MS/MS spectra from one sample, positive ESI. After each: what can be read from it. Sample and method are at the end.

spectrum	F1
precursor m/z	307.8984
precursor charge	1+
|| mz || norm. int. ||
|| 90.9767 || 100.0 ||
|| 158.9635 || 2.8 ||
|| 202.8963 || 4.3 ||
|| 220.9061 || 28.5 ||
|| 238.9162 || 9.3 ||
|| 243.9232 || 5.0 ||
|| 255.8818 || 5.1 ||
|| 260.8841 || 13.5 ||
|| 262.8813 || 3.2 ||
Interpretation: Reads as inorganic or metal-containing ion. RT = 362 s

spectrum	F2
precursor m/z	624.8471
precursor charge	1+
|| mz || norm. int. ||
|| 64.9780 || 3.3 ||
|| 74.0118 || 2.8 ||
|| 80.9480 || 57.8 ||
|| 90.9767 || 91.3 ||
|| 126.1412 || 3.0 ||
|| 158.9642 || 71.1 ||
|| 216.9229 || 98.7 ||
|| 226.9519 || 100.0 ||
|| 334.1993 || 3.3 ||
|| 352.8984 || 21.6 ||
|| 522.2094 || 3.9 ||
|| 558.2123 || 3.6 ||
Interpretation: Reads as inorganic or metal-containing ion. RT = 353 s

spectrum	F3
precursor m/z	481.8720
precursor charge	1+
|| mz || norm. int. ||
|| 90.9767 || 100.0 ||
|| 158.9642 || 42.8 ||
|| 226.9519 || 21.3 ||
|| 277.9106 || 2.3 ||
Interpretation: Reads as inorganic or metal-containing ion. RT = 346 s

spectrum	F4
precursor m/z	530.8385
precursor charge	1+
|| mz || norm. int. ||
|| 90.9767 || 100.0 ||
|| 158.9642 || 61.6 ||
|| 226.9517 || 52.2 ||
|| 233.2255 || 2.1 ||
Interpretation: Reads as salt cluster ion (C5H9O12Cl2Na7K+). RT = 345 s

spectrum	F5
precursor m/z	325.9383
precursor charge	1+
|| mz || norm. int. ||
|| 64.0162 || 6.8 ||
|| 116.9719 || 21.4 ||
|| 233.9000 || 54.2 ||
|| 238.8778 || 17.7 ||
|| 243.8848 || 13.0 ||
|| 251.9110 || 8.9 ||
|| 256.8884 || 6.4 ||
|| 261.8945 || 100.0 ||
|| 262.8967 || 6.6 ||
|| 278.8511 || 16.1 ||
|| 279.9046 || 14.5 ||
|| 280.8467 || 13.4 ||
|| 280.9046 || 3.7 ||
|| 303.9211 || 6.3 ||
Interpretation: Reads as inorganic or metal-containing ion. RT = 360 s

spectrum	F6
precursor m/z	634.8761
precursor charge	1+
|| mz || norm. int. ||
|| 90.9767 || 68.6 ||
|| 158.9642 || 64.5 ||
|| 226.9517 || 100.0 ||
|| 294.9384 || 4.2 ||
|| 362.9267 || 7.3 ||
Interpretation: Reads as inorganic or metal-containing ion. RT = 350 s

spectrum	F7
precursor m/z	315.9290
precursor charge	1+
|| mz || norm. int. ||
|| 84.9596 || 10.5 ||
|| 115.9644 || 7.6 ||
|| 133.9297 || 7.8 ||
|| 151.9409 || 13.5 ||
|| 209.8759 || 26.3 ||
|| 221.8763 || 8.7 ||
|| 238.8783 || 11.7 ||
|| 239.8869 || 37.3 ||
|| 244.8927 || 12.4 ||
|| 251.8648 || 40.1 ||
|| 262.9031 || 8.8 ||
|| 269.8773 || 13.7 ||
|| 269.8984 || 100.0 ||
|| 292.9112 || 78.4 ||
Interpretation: Reads as inorganic or metal-containing ion. RT = 359 s

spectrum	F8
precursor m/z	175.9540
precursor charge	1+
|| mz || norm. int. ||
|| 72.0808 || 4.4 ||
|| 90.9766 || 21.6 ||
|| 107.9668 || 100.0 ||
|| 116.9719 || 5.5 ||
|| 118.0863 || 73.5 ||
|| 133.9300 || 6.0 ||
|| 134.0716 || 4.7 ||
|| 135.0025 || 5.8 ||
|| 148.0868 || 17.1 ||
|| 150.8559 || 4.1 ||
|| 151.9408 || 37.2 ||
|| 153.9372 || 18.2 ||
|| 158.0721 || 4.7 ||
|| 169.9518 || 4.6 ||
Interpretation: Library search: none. No formula scored well. RT = 353 s

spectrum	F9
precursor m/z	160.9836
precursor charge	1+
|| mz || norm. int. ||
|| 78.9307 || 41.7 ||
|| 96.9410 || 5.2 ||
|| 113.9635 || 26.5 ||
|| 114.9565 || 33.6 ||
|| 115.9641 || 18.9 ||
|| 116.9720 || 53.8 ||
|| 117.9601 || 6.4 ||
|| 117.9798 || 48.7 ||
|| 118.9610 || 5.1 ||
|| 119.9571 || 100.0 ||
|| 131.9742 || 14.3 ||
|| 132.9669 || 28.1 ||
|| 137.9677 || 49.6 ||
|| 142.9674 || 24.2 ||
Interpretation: Reads as inorganic or metal-containing ion. RT = 358 s

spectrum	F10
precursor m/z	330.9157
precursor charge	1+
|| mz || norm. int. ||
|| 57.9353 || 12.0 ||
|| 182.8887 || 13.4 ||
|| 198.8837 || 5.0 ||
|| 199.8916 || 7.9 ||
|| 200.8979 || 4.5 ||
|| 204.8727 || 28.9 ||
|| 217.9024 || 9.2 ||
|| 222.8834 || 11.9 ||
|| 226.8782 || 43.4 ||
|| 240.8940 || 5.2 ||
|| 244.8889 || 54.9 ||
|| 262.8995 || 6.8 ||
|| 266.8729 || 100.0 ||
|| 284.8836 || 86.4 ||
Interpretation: Reads as inorganic or metal-containing ion. RT = 362 s

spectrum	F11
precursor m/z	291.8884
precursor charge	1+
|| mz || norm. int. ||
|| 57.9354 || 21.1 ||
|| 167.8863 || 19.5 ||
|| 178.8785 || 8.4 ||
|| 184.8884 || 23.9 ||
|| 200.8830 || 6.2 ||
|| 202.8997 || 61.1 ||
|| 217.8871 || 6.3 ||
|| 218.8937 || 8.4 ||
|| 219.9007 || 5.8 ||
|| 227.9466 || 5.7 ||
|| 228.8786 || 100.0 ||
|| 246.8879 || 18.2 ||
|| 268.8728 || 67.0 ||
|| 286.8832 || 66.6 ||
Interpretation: Reads as inorganic or metal-containing ion. RT = 359 s

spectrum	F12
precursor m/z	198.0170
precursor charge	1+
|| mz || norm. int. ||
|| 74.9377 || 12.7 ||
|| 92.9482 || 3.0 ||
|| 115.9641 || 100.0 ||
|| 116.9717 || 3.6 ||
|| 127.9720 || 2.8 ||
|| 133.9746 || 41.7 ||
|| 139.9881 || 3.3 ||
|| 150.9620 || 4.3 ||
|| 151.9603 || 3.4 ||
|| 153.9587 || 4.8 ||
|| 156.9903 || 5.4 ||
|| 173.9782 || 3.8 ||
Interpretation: Reads as inorganic or metal-containing ion. RT = 357 s

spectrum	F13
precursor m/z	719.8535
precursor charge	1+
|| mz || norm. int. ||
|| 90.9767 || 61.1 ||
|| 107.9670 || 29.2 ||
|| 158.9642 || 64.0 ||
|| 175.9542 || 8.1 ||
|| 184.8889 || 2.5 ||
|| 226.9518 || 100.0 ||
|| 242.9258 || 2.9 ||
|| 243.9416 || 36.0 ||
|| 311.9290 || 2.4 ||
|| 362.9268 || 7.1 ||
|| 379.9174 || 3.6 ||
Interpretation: Reads as salt cluster ion (C9H9NO21Na11+). RT = 351 s

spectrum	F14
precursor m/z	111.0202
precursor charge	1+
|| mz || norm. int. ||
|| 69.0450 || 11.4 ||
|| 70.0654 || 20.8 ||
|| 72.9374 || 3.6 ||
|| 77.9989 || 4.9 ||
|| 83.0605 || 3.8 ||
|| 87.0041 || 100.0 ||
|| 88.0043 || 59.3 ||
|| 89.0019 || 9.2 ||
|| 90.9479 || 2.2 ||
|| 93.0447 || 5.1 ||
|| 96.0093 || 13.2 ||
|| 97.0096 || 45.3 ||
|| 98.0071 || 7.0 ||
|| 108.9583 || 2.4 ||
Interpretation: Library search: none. No formula scored well. RT = 352 s

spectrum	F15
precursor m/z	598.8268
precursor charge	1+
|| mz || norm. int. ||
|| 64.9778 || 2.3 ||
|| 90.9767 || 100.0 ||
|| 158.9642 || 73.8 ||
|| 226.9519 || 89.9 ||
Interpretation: Reads as inorganic or metal-containing ion. RT = 347 s

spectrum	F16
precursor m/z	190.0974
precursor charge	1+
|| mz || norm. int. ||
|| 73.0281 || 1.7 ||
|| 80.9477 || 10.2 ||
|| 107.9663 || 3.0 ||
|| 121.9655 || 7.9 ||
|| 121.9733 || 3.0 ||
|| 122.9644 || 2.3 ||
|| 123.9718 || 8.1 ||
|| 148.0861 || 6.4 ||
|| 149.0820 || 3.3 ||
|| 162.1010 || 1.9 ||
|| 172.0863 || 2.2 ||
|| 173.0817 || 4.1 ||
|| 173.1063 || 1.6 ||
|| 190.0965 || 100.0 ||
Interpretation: Tentative composition C10H12N3O+. RT = 354 s

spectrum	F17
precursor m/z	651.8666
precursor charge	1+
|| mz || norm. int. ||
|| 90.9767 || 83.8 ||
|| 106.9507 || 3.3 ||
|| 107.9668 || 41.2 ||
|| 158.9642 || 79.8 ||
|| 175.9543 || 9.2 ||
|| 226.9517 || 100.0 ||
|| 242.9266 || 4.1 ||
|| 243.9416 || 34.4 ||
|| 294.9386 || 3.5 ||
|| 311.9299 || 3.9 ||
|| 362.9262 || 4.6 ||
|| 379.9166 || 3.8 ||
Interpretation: Reads as inorganic or metal-containing ion. RT = 350 s

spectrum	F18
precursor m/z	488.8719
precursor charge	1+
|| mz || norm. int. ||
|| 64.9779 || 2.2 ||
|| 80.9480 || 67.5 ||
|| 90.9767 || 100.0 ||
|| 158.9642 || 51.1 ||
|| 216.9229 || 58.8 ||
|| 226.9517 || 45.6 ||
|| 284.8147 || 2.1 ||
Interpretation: Reads as inorganic or metal-containing ion. RT = 353 s

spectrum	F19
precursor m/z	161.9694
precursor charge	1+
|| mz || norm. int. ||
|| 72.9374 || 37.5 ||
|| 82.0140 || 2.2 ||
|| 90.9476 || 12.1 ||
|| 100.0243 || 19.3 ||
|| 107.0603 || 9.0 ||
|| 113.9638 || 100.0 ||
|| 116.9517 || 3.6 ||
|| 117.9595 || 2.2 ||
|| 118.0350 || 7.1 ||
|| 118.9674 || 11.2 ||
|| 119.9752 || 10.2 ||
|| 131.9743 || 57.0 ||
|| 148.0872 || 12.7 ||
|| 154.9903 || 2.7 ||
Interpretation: Reads as inorganic or metal-containing ion. This scan alone may not settle the call. RT = 361 s

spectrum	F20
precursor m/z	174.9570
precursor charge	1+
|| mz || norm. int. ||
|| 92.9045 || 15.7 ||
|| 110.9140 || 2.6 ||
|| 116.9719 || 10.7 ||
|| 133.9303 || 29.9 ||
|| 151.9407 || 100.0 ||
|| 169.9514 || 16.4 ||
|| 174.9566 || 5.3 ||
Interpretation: Reads as inorganic or metal-containing ion. RT = 359 s

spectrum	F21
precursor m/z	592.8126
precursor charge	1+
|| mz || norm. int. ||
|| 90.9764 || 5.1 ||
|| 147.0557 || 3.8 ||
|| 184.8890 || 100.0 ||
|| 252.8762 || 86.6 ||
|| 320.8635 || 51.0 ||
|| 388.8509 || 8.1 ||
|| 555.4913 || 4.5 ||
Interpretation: Reads as inorganic or metal-containing ion. RT = 353 s

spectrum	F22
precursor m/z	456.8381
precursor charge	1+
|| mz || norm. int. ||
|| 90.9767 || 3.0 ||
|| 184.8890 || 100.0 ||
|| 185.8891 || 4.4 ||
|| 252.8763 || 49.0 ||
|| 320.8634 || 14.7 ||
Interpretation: Reads as inorganic or metal-containing ion. RT = 351 s

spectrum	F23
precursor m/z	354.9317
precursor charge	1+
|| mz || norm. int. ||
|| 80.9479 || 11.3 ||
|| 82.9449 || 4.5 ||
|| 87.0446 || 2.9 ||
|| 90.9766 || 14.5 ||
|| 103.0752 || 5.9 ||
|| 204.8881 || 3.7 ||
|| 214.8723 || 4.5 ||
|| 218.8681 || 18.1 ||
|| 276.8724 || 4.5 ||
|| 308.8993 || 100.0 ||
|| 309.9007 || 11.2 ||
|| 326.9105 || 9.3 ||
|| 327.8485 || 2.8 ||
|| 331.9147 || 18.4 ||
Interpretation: Reads as inorganic or metal-containing ion. RT = 359 s

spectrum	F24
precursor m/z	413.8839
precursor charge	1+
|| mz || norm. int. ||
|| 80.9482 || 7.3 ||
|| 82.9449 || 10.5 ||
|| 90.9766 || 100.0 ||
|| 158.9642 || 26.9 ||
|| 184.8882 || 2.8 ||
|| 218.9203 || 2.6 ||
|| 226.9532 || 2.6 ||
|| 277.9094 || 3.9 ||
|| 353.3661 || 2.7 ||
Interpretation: Reads as inorganic or metal-containing ion. RT = 354 s

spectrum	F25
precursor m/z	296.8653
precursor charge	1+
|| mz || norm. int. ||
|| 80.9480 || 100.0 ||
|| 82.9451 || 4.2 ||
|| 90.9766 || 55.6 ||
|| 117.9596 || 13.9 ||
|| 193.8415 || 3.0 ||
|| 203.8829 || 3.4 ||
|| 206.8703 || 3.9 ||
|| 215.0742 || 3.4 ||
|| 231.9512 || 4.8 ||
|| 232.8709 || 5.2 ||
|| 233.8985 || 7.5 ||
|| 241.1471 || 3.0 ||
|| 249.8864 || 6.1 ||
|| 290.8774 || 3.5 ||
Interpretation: Reads as inorganic or metal-containing ion. RT = 359 s

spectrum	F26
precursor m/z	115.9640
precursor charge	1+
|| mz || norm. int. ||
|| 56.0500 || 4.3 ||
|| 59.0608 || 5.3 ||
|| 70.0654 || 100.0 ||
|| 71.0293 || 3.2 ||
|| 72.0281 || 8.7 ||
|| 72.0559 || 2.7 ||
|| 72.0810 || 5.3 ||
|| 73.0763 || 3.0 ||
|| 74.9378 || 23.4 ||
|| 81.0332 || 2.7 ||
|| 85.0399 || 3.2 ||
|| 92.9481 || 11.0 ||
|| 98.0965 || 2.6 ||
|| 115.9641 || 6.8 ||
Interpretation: Reads as inorganic or metal-containing ion. This scan alone may not settle the call. RT = 357 s

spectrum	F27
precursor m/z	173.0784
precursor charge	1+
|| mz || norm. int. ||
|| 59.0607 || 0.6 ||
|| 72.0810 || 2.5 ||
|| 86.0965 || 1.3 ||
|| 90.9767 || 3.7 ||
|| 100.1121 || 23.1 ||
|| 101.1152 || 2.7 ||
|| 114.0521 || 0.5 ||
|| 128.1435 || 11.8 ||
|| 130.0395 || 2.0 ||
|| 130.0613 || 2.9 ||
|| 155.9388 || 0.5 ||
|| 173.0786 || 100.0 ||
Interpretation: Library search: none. No formula scored well. RT = 347 s

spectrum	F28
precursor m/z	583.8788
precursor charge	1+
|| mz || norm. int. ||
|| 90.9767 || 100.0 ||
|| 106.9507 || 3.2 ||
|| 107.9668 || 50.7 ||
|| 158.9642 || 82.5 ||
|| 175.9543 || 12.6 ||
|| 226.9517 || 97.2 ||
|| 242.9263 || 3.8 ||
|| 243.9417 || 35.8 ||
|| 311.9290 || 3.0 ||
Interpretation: Reads as inorganic or metal-containing ion. RT = 349 s

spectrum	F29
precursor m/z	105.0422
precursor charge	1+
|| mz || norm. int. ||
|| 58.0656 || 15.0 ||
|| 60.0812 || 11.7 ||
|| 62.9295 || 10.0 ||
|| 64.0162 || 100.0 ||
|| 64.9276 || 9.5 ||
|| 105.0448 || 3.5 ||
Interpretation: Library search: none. No formula scored well. RT = 351 s
